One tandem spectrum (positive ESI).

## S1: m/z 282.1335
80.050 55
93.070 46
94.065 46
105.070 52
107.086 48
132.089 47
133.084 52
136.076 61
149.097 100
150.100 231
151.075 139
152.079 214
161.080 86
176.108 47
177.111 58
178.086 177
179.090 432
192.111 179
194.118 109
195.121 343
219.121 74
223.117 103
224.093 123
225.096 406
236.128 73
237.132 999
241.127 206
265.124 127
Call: Small ions: 149.097 C10H13O+, 136.076 C8H10NO+, 105.070 C8H9+, 80.050 C5H6N+. Retention 1.8 min.

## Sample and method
Species named by the depositors: Pseudonitzschia
Mass spectrometer: Q-Exactive
Sample metadata: setting: coastal seawater site; extract: unfiltered; material: coastal seawater dissolved organic matter
Title: Pseudonitzschia Metabolomes
